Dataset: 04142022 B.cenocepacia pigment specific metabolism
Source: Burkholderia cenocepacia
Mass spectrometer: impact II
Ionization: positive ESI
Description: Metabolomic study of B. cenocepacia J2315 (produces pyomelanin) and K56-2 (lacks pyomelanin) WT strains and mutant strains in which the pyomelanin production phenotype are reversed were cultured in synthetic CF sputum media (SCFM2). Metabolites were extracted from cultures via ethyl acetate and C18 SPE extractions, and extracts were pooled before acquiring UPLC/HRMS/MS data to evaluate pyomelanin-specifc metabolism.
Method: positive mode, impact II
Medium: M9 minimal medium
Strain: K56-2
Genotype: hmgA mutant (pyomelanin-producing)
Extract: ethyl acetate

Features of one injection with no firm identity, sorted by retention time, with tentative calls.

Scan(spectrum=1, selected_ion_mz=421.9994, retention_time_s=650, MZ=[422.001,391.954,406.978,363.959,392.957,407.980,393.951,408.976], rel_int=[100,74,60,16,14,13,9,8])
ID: Likely inorganic or metal-containing ion.

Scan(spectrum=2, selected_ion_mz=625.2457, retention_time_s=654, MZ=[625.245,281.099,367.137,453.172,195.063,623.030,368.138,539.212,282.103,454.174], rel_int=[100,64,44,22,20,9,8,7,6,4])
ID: Tentatively CC1CC(=O)OC(C)CC(=O)OC(C)CC(=O)OC(C)CC(=O)OC(C)CC(=O)OC(C)CC(=O)OC(C)CC(=O)O1 (C28H42O14, [M+Na]+).
Chance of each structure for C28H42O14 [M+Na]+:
  59% CC1CC(=O)OC(C)CC(=O)OC(C)CC(=O)OC(C)CC(=O)OC(C)CC(=O)OC(C)CC(=O)OC(C)CC(=O)O1
  6% CCC1OC(=O)C(CC)OC(=O)C(CC)OC(=O)C(CC)OC(=O)C(CC)OC(=O)C(CC)OC(=O)C(CC)OC1=O
  35% not listed
Peaks:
  625.245 precursor
  195.063 C8H12NaO4+

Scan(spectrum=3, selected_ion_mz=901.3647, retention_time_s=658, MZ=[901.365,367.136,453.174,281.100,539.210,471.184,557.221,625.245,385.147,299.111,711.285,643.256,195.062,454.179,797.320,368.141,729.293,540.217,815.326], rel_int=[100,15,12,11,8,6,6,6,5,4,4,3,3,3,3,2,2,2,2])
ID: [M+Na]+ of C40H62O21, probably CC(O)CC(=O)OC(C)CC(=O)OC(C)CC(=O)OC(C)CC(=O)OC(C)CC(=O)OC(C)CC(=O)OC(C)CC(=O)OC(C)CC(=O)OC(C)CC(=O)OC(C)CC(=O)O.
Chance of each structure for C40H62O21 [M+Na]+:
  76% CC(O)CC(=O)OC(C)CC(=O)OC(C)CC(=O)OC(C)CC(=O)OC(C)CC(=O)OC(C)CC(=O)OC(C)CC(=O)OC(C)CC(=O)OC(C)CC(=O)OC(C)CC(=O)O
  24% not listed
Peaks:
  901.365 precursor
  195.062 C8H12NaO4+

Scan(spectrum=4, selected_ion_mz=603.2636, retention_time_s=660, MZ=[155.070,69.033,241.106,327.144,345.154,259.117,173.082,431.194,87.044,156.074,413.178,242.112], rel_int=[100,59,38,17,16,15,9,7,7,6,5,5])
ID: C28H43O14+; most likely C28H42O14 as [M+H]+. No structure assigned.
Chance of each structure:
  49% CC1CC(=O)OC(C)CC(=O)OC(C)CC(=O)OC(C)CC(=O)OC(C)CC(=O)OC(C)CC(=O)OC(C)CC(=O)O1 as [M+H]+
  12% CC(O)CC(=O)OC(C)CC(=O)OC(C)CC(=O)OC(C)CC(=O)OC(C)CC(=O)OC(C)CC(=O)OC(C)CC(=O)O as [M+H-H2O]+
  39% not listed
Peaks:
  413.178 C20H29O9+
  345.154 C16H25O8+
  327.144 C16H23O7+
  259.117 C12H19O6+
  241.106 C12H17O5+
  155.070 C8H11O3+
  87.044 C4H7O2+
  69.033 C4H5O+

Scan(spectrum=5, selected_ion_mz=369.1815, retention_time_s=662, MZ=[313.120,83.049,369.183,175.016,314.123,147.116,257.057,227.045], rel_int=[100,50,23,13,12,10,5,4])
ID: Best ion formula, uncertain: C21H25N2O4+.

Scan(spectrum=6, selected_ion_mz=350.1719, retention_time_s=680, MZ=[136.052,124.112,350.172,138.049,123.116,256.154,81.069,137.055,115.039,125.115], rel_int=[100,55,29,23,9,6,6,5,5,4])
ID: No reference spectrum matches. No formula scored well. By mass alone: 124.112 C8H14N+, 123.116 C9H15+, 81.069 C6H9+.

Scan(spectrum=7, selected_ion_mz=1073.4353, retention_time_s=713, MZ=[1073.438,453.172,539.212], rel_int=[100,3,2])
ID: C48H74NaO25+; most likely C48H74O25 as [M+Na]+. No structure assigned. A better scan would help confirm this.
Chance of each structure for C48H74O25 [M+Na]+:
  17% CC(O)CC(=O)OC(C)CC(=O)OC(C)CC(=O)OC(C)CC(=O)OC(C)CC(=O)OC(C)CC(=O)OC(C)CC(=O)OC(C)CC(=O)OC(C)CC(=O)OC(C)CC(=O)OC(C)CC(=O)OC(C)CC(=O)O (in silico)
  83% not listed

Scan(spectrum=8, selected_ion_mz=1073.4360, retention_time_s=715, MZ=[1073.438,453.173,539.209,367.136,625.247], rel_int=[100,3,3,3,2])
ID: C48H74NaO25+; most likely C48H74O25 as [M+Na]+. No structure assigned. A better scan would help confirm this.
Chance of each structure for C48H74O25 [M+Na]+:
  17% CC(O)CC(=O)OC(C)CC(=O)OC(C)CC(=O)OC(C)CC(=O)OC(C)CC(=O)OC(C)CC(=O)OC(C)CC(=O)OC(C)CC(=O)OC(C)CC(=O)OC(C)CC(=O)OC(C)CC(=O)OC(C)CC(=O)O (in silico)
  83% not listed

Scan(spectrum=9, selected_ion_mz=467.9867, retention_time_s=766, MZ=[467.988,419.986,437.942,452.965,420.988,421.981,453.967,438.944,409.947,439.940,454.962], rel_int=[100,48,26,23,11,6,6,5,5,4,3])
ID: Likely inorganic or metal-containing ion.

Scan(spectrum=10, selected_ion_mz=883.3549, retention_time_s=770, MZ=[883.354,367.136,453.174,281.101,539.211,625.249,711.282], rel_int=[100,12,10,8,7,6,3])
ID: Best ion formula, uncertain: C40H60NaO20+.

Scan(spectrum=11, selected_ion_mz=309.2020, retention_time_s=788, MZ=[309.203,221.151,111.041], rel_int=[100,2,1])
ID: C16H30NaO4+; most likely C16H30O4 as [M+Na]+. No structure assigned.
Chance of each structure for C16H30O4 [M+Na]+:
  14% 2,2,4-Trimethyl-1,3-pentadienol diisobutyrate, CC(C)C(=O)OCC(C)(C)C(OC(=O)C(C)C)C(C)C
  7% 2,4,4-trimethylpentane-1,3-diyl bis(2-methylpropanoate), CC(C)C(=O)OCC(C)C(OC(=O)C(C)C)C(C)(C)C
  3% [(2R)-5-butanoyloxy-2,4,4-trimethylpentyl] butanoate, CCCC(=O)OCC(C)CC(C)(C)COC(=O)CCC
  76% not listed
Peaks:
  309.203 precursor
  221.151 C12H22NaO2+
  111.041 C4H8NaO2+

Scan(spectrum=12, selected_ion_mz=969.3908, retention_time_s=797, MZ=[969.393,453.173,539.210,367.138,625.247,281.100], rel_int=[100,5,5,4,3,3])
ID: Best ion formula, uncertain: C44H66NaO22+.
Chance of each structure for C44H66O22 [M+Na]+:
  17% CC1CC(=O)OC(C)CC(=O)OC(C)CC(=O)OC(C)CC(=O)OC(C)CC(=O)OC(C)CC(=O)OC(C)CC(=O)OC(C)CC(=O)OC(C)CC(=O)OC(C)CC(=O)OC(C)CC(=O)O1 (in silico)
  83% not listed
Peaks:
  969.393 precursor
  367.138 C18H23O8+

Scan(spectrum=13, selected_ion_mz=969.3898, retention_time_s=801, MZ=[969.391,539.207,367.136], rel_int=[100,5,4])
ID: C44H66NaO22+; most likely C44H66O22 as [M+Na]+. No structure assigned. A better scan would help confirm this.
Chance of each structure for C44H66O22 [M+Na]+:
  13% CC1CC(=O)OC(C)CC(=O)OC(C)CC(=O)OC(C)CC(=O)OC(C)CC(=O)OC(C)CC(=O)OC(C)CC(=O)OC(C)CC(=O)OC(C)CC(=O)OC(C)CC(=O)OC(C)CC(=O)O1 (in silico)
  87% not listed

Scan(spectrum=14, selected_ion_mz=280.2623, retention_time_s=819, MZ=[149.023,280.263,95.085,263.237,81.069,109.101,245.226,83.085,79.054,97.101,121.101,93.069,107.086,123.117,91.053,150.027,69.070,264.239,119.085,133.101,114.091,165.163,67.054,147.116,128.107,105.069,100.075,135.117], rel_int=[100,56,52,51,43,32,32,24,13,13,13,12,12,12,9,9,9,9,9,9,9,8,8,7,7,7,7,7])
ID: Composition C18H34NO+; not identified further.
Peaks:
  280.263 precursor
  263.237 C18H31O+
  245.226 C18H29+
  165.163 C12H21+
  147.116 C11H15+
  135.117 C10H15+
  133.101 C10H13+
  128.107 C7H14NO+
  123.117 C9H15+
  121.101 C9H13+
  119.085 C9H11+
  114.091 C6H12NO+
  109.101 C8H13+
  107.086 C8H11+
  105.069 C8H9+
  100.075 C5H10NO+
  97.101 C7H13+
  95.085 C7H11+
  93.069 C7H9+
  91.053 C7H7+
  83.085 C6H11+
  81.069 C6H9+
  79.054 C6H7+
  69.070 C5H9+
  67.054 C5H7+

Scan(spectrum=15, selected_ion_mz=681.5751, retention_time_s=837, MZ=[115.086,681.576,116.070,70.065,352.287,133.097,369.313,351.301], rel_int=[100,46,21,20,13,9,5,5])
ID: [M+H]+ of C40H76N2O6; a weak lead is CCCCCCCCCCCCCC(CC(=O)NC(CCCN)C(=O)O)OC(=O)CC(O)CCCCCCCC1CC1CCCCCC or something close to it. Class: Carboxylic acids and derivatives.
Chance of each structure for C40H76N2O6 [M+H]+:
  30% CCCCCCCCCCCCCC(CC(=O)NC(CCCN)C(=O)O)OC(=O)C(O)CCCCCCCCC1CC1CCCCCC
  30% CCCCCCCCCCCCCC(CC(=O)NC(CCCN)C(=O)O)OC(=O)CC(O)CCCCCCCC1CC1CCCCCC
  40% not listed
Peaks:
  681.576 precursor
  352.287 C24H36N2+•
  351.301 C21H39N2O2+
  133.097 C5H13N2O2+
  116.070 C5H10NO2+
  115.086 C5H11N2O+
  70.065 C4H8N+

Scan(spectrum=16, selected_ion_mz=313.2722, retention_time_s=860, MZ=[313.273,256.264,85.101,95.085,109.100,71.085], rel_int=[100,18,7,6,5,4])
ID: Composition C19H37O3+; not identified further. A better scan would help confirm this.
Peaks:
  313.273 precursor
  109.100 C8H13+
  95.085 C7H11+
  85.101 C6H13+
  71.085 C5H11+

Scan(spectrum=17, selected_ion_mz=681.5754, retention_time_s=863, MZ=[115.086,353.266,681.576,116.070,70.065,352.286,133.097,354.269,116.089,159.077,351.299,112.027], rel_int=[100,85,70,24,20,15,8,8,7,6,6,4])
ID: [M+H]+ of C40H76N2O6; a weak lead is CCCCCCCCCCCCCC(CC(=O)NC(CCCN)C(=O)O)OC(=O)C(O)CCCCCCCCC1CC1CCCCCC or something close to it.
Chance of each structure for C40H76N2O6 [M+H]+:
  32% CCCCCCCCCCCCCC(CC(=O)NC(CCCN)C(=O)O)OC(=O)C(O)CCCCCCCCC1CC1CCCCCC
  32% CCCCCCCCCCCCCC(CC(=O)NC(CCCN)C(=O)O)OC(=O)CC(O)CCCCCCCC1CC1CCCCCC
  36% not listed
Peaks:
  681.576 precursor
  351.299 C21H39N2O2+
  159.077 C6H11N2O3+
  133.097 C5H13N2O2+
  116.070 C5H10NO2+
  115.086 C5H11N2O+
  70.065 C4H8N+

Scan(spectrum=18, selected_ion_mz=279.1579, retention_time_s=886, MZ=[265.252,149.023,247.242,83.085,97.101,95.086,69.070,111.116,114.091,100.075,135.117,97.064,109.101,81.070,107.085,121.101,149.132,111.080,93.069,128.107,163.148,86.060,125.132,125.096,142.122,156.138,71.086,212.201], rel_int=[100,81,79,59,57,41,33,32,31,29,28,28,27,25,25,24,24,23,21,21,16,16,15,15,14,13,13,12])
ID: C16H23O4+; most likely C16H22O4 as [M+H]+. No structure assigned.
Chance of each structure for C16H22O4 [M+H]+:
  11% Dibutyl phthalate, CCCCOC(=O)c1ccccc1C(=O)OCCCC
  6% Diisobutyl phthalate, CC(C)COC(=O)c1ccccc1C(=O)OCC(C)C
  83% not listed
Peaks:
  163.148 C12H19+
  149.132 C11H17+
  149.023 C8H5O3+
  135.117 C10H15+
  125.132 C9H17+
  125.096 C8H13O+
  121.101 C9H13+
  111.116 C8H15+
  111.080 C7H11O+
  109.101 C8H13+
  107.085 C8H11+
  97.101 C7H13+
  97.064 C6H9O+
  95.086 C7H11+
  93.069 C7H9+
  83.085 C6H11+
  81.070 C6H9+
  71.086 C5H11+
  69.070 C5H9+

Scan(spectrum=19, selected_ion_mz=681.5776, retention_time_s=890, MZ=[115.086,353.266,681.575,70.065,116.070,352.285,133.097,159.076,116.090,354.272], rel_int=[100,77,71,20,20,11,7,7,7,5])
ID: [M+H]+ of C40H76N2O6; a weak lead is CCCCCCCCCCCCCC(CC(=O)NC(CCCN)C(=O)O)OC(=O)C(O)CCCCCCCCC1CC1CCCCCC or something close to it.
Chance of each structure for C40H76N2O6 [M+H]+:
  32% CCCCCCCCCCCCCC(CC(=O)NC(CCCN)C(=O)O)OC(=O)C(O)CCCCCCCCC1CC1CCCCCC
  32% CCCCCCCCCCCCCC(CC(=O)NC(CCCN)C(=O)O)OC(=O)CC(O)CCCCCCCC1CC1CCCCCC
  36% not listed
Peaks:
  681.575 precursor
  352.285 C21H38NO3+
  159.076 C6H11N2O3+
  133.097 C5H13N2O2+
  116.070 C5H10NO2+
  115.086 C5H11N2O+
  70.065 C4H8N+
